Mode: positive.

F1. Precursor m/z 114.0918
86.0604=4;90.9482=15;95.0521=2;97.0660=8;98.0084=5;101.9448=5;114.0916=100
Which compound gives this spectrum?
The ion is C6H12NO+. A better scan would help confirm this. RT = 2.1 min

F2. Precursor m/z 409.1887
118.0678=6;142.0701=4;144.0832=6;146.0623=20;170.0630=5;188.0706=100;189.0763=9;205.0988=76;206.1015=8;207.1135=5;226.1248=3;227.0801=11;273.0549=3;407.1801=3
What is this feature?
The ion is C22H25N4O4+. A better scan would help confirm this. RT = 2.1 min

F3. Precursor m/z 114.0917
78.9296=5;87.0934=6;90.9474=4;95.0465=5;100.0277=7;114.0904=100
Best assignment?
The ion is C6H12NO+. RT = 2.1 min

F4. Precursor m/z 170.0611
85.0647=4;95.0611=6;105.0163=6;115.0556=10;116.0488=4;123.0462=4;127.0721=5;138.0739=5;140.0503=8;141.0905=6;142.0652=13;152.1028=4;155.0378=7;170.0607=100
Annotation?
The ion is C11H8NO+. A better scan would help confirm this. RT = 2.1 min

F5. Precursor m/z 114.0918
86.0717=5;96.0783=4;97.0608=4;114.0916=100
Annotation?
The ion is C6H12NO+. A better scan would help confirm this. RT = 2.1 min

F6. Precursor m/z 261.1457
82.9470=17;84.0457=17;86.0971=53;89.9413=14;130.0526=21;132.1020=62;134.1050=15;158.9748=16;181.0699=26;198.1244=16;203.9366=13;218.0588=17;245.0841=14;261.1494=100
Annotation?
Neutral losses: C5H7NO3 to 132.1020. Low-mass fragments fit 86.0971 C5H12N+. Often a marker: 86.0971 (leucine or isoleucine immonium); isomers are possible. No formula scored well. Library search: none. RT = 2.1 min

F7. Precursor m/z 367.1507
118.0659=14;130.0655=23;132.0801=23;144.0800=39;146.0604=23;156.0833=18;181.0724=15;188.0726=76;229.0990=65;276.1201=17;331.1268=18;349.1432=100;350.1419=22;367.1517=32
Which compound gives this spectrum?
The ion is C17H23N2O7+. A better scan would help confirm this. RT = 2.1 min

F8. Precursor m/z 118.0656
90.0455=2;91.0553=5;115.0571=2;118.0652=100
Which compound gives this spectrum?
The ion is C8H8N+. A better scan would help confirm this. (p = 0.94). RT = 2.1 min.
Peak assignments: 91.0553 C7H7+ | 118.0652 precursor

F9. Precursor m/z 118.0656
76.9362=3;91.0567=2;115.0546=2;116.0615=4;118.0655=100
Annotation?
The ion is C8H8N+. A better scan would help confirm this. RT = 2.2 min

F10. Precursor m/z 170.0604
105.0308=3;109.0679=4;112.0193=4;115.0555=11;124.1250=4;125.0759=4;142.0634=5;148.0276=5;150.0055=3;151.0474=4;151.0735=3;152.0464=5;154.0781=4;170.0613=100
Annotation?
The ion is C11H8NO+. A better scan would help confirm this. RT = 2.2 min

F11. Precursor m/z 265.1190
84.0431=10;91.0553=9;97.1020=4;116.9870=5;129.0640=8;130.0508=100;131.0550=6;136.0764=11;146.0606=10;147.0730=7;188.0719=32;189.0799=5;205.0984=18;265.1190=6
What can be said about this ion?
Tentatively Phenylacetylglutamine, NC(=O)CCC(NC(=O)Cc1ccccc1)C(=O)O (C13H16N2O4, [M+H]+). Class: Carboxylic acids and derivatives. (p = 0.56). RT = 2.2 min.
Peak assignments: 91.0553 C7H7+ | 97.1020 C7H13+ | 130.0508 C5H8NO3+ | 136.0764 C8H10NO+ | 146.0606 C9H8NO+ | 188.0719 C11H10NO2+ | 205.0984 C11H13N2O2+ | 265.1190 precursor
Chance of each structure for C13H16N2O4 [M+H]+: Phenylacetylglutamine, NC(=O)CCC(NC(=O)Cc1ccccc1)C(=O)O, p=0.56 | other, p=0.44

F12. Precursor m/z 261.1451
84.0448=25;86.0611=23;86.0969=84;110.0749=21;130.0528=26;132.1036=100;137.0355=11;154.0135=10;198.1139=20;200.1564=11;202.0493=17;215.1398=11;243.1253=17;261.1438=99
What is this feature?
The ion is C11H21N2O5+. Class: Carboxylic acids and derivatives. (p = 0.95). RT = 2.2 min.
Peak assignments: 84.0448 C4H6NO+ | 86.0611 C4H8NO+ | 86.0969 C5H12N+ | 130.0528 C8H6N2+• | 137.0355 C6H5N2O2+ | 198.1139 C10H16NO3+ | 215.1398 C10H19N2O3+ | 261.1438 precursor

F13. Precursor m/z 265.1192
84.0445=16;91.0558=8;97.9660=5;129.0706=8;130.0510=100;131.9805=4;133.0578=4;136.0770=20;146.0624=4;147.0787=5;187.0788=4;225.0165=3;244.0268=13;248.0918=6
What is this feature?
Tentatively Phenylacetylglutamine, NC(=O)CCC(NC(=O)Cc1ccccc1)C(=O)O (C13H16N2O4, [M+H]+). Class: Carboxylic acids and derivatives. (p = 0.56). RT = 2.2 min.
Peak assignments: 84.0445 C4H6NO+ | 129.0706 C10H9+ | 130.0510 C5H8NO3+ | 136.0770 C8H10NO+ | 248.0918 C13H14NO4+
Chance of each structure for C13H16N2O4 [M+H]+: Phenylacetylglutamine, NC(=O)CCC(NC(=O)Cc1ccccc1)C(=O)O, p=0.56 | other, p=0.44

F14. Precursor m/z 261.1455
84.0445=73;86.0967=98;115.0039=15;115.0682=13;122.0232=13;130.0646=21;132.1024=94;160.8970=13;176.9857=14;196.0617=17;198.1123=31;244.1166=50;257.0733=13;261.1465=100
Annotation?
Tentatively gamma-Glutamylleucine, CC(C)CC(NC(=O)CCC(N)C(=O)O)C(=O)O or a related isomer (C11H20N2O5, [M+H]+). Class: Carboxylic acids and derivatives. (p = 0.58). RT = 2.2 min.
Peak assignments: 84.0445 C4H6NO+ | 86.0967 C5H12N+ | 122.0232 C6H4NO2+ | 130.0646 C9H8N+ | 132.1024 C6H14NO2+ | 198.1123 C10H16NO3+ | 261.1465 precursor
Chance of each structure for C11H20N2O5 [M+H]+: gamma-Glutamylleucine, CC(C)CC(NC(=O)CCC(N)C(=O)O)C(=O)O, p=0.34 | gamma-Glu-Ile, CCC(C)C(NC(=O)CCC(N)C(=O)O)C(=O)O, p=0.31 | Glu-Leu, CC(C)CC(NC(=O)C(N)CCC(=O)O)C(=O)O, p=0.03 | other, p=0.32

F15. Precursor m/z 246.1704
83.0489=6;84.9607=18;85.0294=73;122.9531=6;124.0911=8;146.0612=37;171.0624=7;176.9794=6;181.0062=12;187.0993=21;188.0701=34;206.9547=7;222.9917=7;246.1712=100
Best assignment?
Tentative composition C12H24NO4+. RT = 2.2 min

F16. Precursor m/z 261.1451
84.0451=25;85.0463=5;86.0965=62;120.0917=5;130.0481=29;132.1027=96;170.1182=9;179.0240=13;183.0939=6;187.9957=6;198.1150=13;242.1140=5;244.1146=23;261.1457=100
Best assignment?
[M+H]+ of C11H20N2O5; probably gamma-Glutamylleucine, CC(C)CC(NC(=O)CCC(N)C(=O)O)C(=O)O or a near isomer. Class: Carboxylic acids and derivatives. (p = 0.74). RT = 2.2 min.
Peak assignments: 84.0451 C4H6NO+ | 86.0965 C5H12N+ | 132.1027 C6H14NO2+ | 170.1182 C9H16NO2+ | 261.1457 precursor
Chance of each structure for C11H20N2O5 [M+H]+: gamma-Glutamylleucine, CC(C)CC(NC(=O)CCC(N)C(=O)O)C(=O)O, p=0.45 | gamma-Glu-Ile, CCC(C)C(NC(=O)CCC(N)C(=O)O)C(=O)O, p=0.19 | 2-[[(4S)-4-amino-4-carboxybutanoyl]amino]hexanoic acid, CCCCC(NC(=O)CCC(N)C(=O)O)C(=O)O, p=0.04 | other, p=0.32

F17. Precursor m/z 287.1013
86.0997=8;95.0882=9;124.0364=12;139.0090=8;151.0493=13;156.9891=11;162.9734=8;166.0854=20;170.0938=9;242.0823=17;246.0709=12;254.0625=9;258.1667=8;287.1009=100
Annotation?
Tentative composition C13H16N2NaO4+. A better scan would help confirm this. RT = 2.2 min

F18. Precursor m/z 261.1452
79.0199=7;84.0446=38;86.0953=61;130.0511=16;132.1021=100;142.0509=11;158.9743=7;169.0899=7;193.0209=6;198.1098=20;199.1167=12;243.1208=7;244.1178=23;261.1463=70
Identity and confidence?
Tentatively gamma-Glutamylleucine, CC(C)CC(NC(=O)CCC(N)C(=O)O)C(=O)O or a related isomer (C11H20N2O5, [M+H]+). Class: Carboxylic acids and derivatives. (p = 0.58). RT = 2.2 min.
Peak assignments: 84.0446 C4H6NO+ | 130.0511 C5H8NO3+ | 132.1021 C6H14NO2+ | 142.0509 C6H8NO3+ | 244.1178 C11H18NO5+ | 261.1463 precursor
Chance of each structure for C11H20N2O5 [M+H]+: gamma-Glutamylleucine, CC(C)CC(NC(=O)CCC(N)C(=O)O)C(=O)O, p=0.45 | gamma-Glu-Ile, CCC(C)C(NC(=O)CCC(N)C(=O)O)C(=O)O, p=0.19 | 2-[[(4S)-4-amino-4-carboxybutanoyl]amino]hexanoic acid, CCCCC(NC(=O)CCC(N)C(=O)O)C(=O)O, p=0.04 | Glu-Leu, CC(C)CC(NC(=O)C(N)CCC(=O)O)C(=O)O, p=0.04 | other, p=0.28

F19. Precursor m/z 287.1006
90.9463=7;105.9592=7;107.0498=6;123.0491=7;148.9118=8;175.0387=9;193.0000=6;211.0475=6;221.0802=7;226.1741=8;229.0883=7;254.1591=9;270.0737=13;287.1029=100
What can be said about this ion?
Neutral losses: NH3 to 270.0737. Low-mass fragments fit 107.0498 C7H7O+. No formula scored well. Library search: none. RT = 2.3 min

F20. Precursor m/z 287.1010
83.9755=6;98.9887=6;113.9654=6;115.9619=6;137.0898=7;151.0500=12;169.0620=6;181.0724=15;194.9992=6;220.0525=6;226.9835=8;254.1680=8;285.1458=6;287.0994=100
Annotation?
Tentative composition C13H16N2NaO4+. A better scan would help confirm this. RT = 2.3 min

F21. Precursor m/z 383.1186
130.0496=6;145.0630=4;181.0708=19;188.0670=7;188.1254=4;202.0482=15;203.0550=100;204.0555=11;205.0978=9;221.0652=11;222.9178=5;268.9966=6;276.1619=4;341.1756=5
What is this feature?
Neutral losses: C6H10O5 to 221.0652, C6H12O6 to 203.0550. Low-mass fragments fit 130.0496 C5H8NO3+. No formula scored well. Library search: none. RT = 2.3 min

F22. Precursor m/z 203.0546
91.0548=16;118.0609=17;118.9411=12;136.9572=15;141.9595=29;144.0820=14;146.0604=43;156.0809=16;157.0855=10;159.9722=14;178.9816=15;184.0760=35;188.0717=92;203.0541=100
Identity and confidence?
Low-mass fragments fit 91.0548 C7H7+. Often a marker: 91.0548 (benzyl or tropylium); isomers are possible. No formula scored well. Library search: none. RT = 2.3 min

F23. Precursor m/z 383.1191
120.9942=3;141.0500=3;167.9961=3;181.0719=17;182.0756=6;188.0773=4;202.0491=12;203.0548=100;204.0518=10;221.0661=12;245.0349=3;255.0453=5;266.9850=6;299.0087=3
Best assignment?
Tentative composition C14H16N8NaO4+. (p = 0.55). RT = 2.3 min.
Peak assignments: 181.0719 C7H9N4O2+ | 202.0491 C9H6N4O2+• | 203.0548 C7H8N4NaO2+ | 204.0518 C8H6N5O2+

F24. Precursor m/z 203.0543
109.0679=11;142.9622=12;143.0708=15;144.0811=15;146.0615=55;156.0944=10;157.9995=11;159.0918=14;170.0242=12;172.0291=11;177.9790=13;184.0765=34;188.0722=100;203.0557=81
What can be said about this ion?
Low-mass fragments fit 143.0708 C7H11O3+. No formula scored well. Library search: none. RT = 2.3 min

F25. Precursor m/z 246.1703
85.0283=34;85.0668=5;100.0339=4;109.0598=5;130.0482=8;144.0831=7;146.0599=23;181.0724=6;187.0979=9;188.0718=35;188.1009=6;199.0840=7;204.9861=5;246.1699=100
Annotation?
Tentative composition C12H24NO4+. RT = 2.3 min

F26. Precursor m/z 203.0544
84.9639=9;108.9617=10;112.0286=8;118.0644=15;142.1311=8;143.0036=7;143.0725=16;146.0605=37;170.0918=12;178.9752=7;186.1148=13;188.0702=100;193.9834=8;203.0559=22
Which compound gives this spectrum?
The ion is C7H8N4NaO2+. Another ion of the same compound would help confirm this. Much of the strong signal is not assigned to this ion. RT = 2.3 min

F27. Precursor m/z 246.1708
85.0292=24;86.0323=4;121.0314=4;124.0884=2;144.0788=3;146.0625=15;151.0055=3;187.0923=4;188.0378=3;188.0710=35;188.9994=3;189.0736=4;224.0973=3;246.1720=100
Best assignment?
The ion is C12H24NO4+. A better scan would help confirm this. RT = 2.4 min

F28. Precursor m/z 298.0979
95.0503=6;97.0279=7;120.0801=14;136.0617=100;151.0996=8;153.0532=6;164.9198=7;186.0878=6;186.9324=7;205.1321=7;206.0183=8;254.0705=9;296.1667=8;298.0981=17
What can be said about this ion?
Tentative composition C11H16N5O3S+. Class: 5'-deoxyribonucleosides. (p = 0.84). RT = 2.4 min.
Peak assignments: 95.0503 C6H7O+ | 97.0279 C5H5O2+ | 136.0617 C5H6N5+ | 186.0878 C7H12N3O3+ | 254.0705 C9H12N5O2S+ | 298.0981 precursor
Chance of each structure for C11H15N5O3S [M+H]+: 5'-methylthioadenosine, CSCC1OC(n2cnc3c(N)ncnc32)C(O)C1O, p=0.26 | CSC1C(O)C(CO)OC1n1cnc2c(N)ncnc21, p=0.05 | other, p=0.69

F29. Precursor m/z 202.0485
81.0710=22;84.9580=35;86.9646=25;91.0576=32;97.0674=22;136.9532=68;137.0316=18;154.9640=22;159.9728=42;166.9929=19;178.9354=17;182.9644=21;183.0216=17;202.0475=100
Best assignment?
Tentative composition C9H9NNaO3+. Another ion of the same compound would help confirm this. Much of the strong signal is not assigned to this ion. RT = 2.4 min

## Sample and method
Source: Homo sapiens
Acquired on: maXis 4G
Preparation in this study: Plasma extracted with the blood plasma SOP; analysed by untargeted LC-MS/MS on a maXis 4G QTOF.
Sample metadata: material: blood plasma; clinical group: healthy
Data set: Nobel twin study blood plasma
